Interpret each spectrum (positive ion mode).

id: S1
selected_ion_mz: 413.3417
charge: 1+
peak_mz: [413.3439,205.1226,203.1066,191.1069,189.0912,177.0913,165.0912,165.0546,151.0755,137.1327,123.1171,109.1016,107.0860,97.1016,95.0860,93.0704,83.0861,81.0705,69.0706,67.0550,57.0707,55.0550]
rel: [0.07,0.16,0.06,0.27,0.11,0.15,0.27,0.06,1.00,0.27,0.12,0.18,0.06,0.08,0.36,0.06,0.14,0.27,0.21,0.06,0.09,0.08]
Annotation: Fragments with one fitting formula: 137.1327 C10H17+, 123.1171 C9H15+, 109.1016 C8H13+, 107.0860 C8H11+, 97.1016 C7H13+, 95.0860 C7H11+, 93.0704 C7H9+, 83.0861 C6H11+, 81.0705 C6H9+, 69.0706 C5H9+, 67.0550 C5H7+. It comes off at 422 s.

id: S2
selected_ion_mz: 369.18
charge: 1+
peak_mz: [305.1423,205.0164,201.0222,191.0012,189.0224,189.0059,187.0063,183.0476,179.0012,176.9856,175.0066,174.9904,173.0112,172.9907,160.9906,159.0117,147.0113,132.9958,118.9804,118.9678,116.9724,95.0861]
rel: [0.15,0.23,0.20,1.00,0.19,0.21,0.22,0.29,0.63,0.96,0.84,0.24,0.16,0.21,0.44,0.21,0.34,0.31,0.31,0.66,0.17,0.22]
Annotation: Likely metal adduct ion. It comes off at 423 s.

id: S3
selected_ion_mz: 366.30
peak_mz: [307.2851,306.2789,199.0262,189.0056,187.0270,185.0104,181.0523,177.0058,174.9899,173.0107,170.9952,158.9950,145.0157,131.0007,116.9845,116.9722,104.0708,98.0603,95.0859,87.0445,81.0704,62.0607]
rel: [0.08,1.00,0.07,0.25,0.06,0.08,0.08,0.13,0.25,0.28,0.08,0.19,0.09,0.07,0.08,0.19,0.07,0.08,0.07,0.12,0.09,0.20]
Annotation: Fragments with one fitting formula: 104.0708 C4H10NO2+, 98.0603 C5H8NO+, 95.0859 C7H11+, 87.0445 C4H7O2+, 81.0704 C6H9+, 62.0607 C2H8NO+. It comes off at 423 s.

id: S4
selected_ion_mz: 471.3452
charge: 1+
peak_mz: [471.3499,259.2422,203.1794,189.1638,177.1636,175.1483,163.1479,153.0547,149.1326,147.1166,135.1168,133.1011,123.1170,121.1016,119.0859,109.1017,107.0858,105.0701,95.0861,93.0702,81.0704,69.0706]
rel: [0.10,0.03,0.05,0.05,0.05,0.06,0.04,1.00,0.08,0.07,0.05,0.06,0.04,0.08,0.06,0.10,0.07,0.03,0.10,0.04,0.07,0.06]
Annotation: Fragments with one fitting formula: 153.0547 C8H9O3+, 149.1326 C11H17+, 147.1166 C11H15+, 135.1168 C10H15+, 133.1011 C10H13+, 119.0859 C9H11+, 109.1017 C8H13+, 107.0858 C8H11+, 95.0861 C7H11+, 81.0704 C6H9+, 69.0706 C5H9+. It comes off at 424 s.

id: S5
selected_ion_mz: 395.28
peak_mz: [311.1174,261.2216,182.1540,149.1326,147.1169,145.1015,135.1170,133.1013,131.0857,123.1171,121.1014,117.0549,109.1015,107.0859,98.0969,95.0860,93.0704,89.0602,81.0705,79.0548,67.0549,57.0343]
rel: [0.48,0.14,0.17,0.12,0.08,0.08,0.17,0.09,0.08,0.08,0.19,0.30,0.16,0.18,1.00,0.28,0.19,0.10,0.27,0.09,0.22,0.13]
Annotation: Fragments with one fitting formula: 149.1326 C11H17+, 147.1169 C11H15+, 145.1015 C11H13+, 135.1170 C10H15+, 133.1013 C10H13+, 131.0857 C10H11+, 123.1171 C9H15+, 117.0549 C5H9O3+, 109.1015 C8H13+, 107.0859 C8H11+, 98.0969 C6H12N+, 95.0860 C7H11+, 93.0704 C7H9+, 89.0602 C4H9O2+, 81.0705 C6H9+, 79.0548 C6H7+, 67.0549 C5H7+, 57.0343 C3H5O+. It comes off at 424 s.

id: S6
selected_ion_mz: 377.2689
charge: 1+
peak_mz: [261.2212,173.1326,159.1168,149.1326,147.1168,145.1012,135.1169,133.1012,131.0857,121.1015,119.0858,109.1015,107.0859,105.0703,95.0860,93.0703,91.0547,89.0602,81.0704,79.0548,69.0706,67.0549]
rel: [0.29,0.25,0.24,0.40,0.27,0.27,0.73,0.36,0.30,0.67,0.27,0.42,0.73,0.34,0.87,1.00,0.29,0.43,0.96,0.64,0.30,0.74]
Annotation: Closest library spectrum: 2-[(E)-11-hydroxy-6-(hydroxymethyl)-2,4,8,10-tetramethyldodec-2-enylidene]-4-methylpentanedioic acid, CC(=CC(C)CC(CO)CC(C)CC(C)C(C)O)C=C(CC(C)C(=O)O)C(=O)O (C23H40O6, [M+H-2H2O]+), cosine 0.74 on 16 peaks; too weak to name it. Fragments with one fitting formula: 173.1326 C13H17+, 159.1168 C12H15+, 149.1326 C11H17+, 147.1168 C11H15+, 145.1012 C11H13+, 135.1169 C10H15+, 133.1012 C10H13+, 131.0857 C10H11+, 119.0858 C9H11+, 109.1015 C8H13+, 107.0859 C8H11+, 105.0703 C8H9+, 95.0860 C7H11+, 93.0703 C7H9+, 91.0547 C7H7+, 89.0602 C4H9O2+, 81.0704 C6H9+, 79.0548 C6H7+, 69.0706 C5H9+, 67.0549 C5H7+. Often a marker: 91.0547 (benzyl or tropylium), 89.0602 (polyethylene glycol unit); isomers are possible. It comes off at 424 s.

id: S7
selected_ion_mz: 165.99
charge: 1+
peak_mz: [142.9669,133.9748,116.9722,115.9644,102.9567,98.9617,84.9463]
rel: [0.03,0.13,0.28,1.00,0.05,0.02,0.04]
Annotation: Likely inorganic or metal-containing ion. It comes off at 425 s.

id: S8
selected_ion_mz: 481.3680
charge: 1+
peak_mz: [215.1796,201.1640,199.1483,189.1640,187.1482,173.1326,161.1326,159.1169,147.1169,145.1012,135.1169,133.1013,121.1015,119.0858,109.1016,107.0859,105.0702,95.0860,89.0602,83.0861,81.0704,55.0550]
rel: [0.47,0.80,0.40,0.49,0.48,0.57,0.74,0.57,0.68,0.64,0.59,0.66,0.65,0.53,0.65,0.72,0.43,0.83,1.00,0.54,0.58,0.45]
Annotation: Fragments with one fitting formula: 173.1326 C13H17+, 161.1326 C12H17+, 159.1169 C12H15+, 147.1169 C11H15+, 145.1012 C11H13+, 135.1169 C10H15+, 133.1013 C10H13+, 119.0858 C9H11+, 109.1016 C8H13+, 107.0859 C8H11+, 105.0702 C8H9+, 95.0860 C7H11+, 89.0602 C4H9O2+, 83.0861 C6H11+, 81.0704 C6H9+. Often a marker: 89.0602 (polyethylene glycol unit); isomers are possible. It comes off at 426 s.

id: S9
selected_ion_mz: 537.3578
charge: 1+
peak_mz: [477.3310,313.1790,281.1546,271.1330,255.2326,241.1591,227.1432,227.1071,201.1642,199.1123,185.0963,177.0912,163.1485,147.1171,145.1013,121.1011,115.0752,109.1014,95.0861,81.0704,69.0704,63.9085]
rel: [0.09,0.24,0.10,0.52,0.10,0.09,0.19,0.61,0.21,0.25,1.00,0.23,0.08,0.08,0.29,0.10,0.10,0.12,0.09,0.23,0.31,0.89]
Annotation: Fragments with one fitting formula: 163.1485 C12H19+, 147.1171 C11H15+, 145.1013 C11H13+, 115.0752 C6H11O2+, 109.1014 C8H13+, 95.0861 C7H11+, 81.0704 C6H9+, 69.0704 C5H9+. It comes off at 426 s.

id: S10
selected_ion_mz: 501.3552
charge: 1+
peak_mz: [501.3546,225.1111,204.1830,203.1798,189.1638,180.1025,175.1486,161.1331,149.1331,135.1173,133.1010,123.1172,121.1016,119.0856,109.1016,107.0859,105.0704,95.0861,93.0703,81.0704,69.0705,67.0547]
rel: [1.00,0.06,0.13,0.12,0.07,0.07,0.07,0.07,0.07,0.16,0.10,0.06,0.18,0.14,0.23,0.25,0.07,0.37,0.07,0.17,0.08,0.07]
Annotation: Fragments with one fitting formula: 161.1331 C12H17+, 149.1331 C11H17+, 135.1173 C10H15+, 133.1010 C10H13+, 123.1172 C9H15+, 119.0856 C9H11+, 109.1016 C8H13+, 107.0859 C8H11+, 105.0704 C8H9+, 95.0861 C7H11+, 93.0703 C7H9+, 81.0704 C6H9+, 69.0705 C5H9+, 67.0547 C5H7+. It comes off at 426 s.

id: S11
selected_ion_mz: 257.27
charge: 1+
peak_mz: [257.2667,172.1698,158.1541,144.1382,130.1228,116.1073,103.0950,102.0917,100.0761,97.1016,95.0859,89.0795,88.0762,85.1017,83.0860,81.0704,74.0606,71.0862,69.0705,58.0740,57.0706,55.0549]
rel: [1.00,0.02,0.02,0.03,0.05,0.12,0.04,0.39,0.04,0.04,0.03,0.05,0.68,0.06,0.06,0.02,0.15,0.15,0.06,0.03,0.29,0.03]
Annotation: Fragments with one fitting formula: 57.0706 C4H9+. It comes off at 427 s.

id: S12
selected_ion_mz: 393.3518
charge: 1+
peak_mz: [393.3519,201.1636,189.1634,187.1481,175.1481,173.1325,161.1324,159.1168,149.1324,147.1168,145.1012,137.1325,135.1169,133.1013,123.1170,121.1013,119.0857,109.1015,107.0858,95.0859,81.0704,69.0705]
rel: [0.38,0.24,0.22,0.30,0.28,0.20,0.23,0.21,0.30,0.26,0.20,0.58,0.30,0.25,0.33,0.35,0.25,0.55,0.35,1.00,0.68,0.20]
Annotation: Fragments with one fitting formula: 173.1325 C13H17+, 161.1324 C12H17+, 159.1168 C12H15+, 149.1324 C11H17+, 147.1168 C11H15+, 145.1012 C11H13+, 137.1325 C10H17+, 135.1169 C10H15+, 133.1013 C10H13+, 123.1170 C9H15+, 119.0857 C9H11+, 109.1015 C8H13+, 107.0858 C8H11+, 95.0859 C7H11+, 81.0704 C6H9+, 69.0705 C5H9+. It comes off at 427 s.

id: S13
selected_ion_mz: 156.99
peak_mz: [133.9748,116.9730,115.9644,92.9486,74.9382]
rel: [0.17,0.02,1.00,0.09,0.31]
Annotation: Likely inorganic or metal-containing ion. It comes off at 428 s.

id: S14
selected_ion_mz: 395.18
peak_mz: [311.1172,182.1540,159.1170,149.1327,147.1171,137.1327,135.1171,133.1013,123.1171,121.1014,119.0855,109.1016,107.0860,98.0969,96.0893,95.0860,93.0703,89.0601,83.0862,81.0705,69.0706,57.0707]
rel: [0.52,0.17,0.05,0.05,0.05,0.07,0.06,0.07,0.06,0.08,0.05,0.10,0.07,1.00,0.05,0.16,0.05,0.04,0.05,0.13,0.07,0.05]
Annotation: Fragments with one fitting formula: 159.1170 C12H15+, 149.1327 C11H17+, 137.1327 C10H17+, 135.1171 C10H15+, 133.1013 C10H13+, 123.1171 C9H15+, 119.0855 C9H11+, 109.1016 C8H13+, 107.0860 C8H11+, 98.0969 C6H12N+, 95.0860 C7H11+, 83.0862 C6H11+, 81.0705 C6H9+, 69.0706 C5H9+. It comes off at 428 s.

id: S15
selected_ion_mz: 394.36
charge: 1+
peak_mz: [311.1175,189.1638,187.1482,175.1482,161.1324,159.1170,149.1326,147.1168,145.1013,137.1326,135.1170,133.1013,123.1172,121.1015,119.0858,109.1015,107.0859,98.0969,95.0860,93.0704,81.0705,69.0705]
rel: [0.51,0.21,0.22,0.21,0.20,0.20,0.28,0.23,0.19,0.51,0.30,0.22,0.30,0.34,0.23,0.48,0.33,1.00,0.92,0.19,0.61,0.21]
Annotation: Fragments with one fitting formula: 161.1324 C12H17+, 159.1170 C12H15+, 149.1326 C11H17+, 147.1168 C11H15+, 145.1013 C11H13+, 137.1326 C10H17+, 135.1170 C10H15+, 133.1013 C10H13+, 123.1172 C9H15+, 119.0858 C9H11+, 109.1015 C8H13+, 107.0859 C8H11+, 98.0969 C6H12N+, 95.0860 C7H11+, 93.0704 C7H9+, 81.0705 C6H9+, 69.0705 C5H9+. It comes off at 428 s.

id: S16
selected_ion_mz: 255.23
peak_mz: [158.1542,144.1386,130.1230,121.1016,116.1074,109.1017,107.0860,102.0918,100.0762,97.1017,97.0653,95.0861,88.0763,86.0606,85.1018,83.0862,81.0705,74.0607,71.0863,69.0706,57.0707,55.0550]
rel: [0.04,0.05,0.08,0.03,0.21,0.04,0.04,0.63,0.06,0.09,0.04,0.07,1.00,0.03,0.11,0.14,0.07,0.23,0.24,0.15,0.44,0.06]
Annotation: No confident match or formula. It comes off at 429 s.

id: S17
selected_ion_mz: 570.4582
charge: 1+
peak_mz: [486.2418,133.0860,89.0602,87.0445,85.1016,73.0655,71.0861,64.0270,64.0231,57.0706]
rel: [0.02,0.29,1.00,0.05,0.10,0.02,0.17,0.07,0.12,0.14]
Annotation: Fragments with one fitting formula: 133.0860 C6H13O3+, 89.0602 C4H9O2+, 87.0445 C4H7O2+, 85.1016 C6H13+, 71.0861 C5H11+, 57.0706 C4H9+. Often a marker: 133.0860 (polyethylene glycol unit), 89.0602 (polyethylene glycol unit); isomers are possible. It comes off at 429 s.

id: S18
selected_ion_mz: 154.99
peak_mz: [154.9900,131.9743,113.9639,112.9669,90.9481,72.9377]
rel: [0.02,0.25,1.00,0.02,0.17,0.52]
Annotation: Likely inorganic or metal-containing ion. It comes off at 430 s.

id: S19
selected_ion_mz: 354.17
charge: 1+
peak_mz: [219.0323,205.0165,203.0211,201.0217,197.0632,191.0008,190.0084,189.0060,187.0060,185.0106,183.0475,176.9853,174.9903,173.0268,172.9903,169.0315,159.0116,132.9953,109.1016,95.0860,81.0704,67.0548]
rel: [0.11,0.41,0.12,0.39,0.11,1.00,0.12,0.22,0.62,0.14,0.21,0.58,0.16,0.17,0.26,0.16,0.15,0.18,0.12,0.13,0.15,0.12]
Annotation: Fragments with one fitting formula: 109.1016 C8H13+, 95.0860 C7H11+, 81.0704 C6H9+, 67.0548 C5H7+. It comes off at 430 s.

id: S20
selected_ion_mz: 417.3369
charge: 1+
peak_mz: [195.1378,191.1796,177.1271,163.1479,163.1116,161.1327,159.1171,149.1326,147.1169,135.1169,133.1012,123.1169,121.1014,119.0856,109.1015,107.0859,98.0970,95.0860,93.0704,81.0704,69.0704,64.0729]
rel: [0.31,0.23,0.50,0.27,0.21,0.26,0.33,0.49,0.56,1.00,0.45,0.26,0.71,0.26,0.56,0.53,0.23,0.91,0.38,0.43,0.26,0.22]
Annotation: Fragments with one fitting formula: 163.1479 C12H19+, 161.1327 C12H17+, 159.1171 C12H15+, 149.1326 C11H17+, 147.1169 C11H15+, 135.1169 C10H15+, 133.1012 C10H13+, 123.1169 C9H15+, 119.0856 C9H11+, 109.1015 C8H13+, 107.0859 C8H11+, 98.0970 C6H12N+, 95.0860 C7H11+, 93.0704 C7H9+, 81.0704 C6H9+, 69.0704 C5H9+. It comes off at 431 s.

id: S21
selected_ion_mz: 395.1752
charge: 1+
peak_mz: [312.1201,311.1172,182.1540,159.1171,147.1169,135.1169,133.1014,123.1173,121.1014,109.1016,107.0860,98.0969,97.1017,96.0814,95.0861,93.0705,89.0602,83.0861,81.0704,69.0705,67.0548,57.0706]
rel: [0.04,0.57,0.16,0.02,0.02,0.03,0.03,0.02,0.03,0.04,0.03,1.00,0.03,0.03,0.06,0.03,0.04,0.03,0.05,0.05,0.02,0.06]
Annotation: Fragments with one fitting formula: 98.0969 C6H12N+, 95.0861 C7H11+, 81.0704 C6H9+, 69.0705 C5H9+, 57.0706 C4H9+. It comes off at 432 s.

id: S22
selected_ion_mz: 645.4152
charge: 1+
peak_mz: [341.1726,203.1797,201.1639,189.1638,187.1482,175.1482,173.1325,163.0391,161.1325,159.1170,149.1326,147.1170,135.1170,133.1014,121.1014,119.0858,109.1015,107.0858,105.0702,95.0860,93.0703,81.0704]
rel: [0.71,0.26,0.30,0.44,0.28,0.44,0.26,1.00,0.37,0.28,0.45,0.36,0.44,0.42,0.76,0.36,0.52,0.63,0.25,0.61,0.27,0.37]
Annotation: Fragments with one fitting formula: 173.1325 C13H17+, 161.1325 C12H17+, 159.1170 C12H15+, 149.1326 C11H17+, 147.1170 C11H15+, 135.1170 C10H15+, 133.1014 C10H13+, 119.0858 C9H11+, 109.1015 C8H13+, 107.0858 C8H11+, 105.0702 C8H9+, 95.0860 C7H11+, 93.0703 C7H9+, 81.0704 C6H9+. It comes off at 433 s.

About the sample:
Organism: Euphorbiaceae
MS platform: Q-Exactive Plus
Preparation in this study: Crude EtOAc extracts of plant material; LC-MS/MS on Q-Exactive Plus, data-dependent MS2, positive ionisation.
Method: Q-Exactive Plus, ddMS2, positive mode
Setting: New Caledonia
Material: plant crude extract
Extract: ethyl acetate
Study: New Caledonian Euphorbiaceae part2
MassIVE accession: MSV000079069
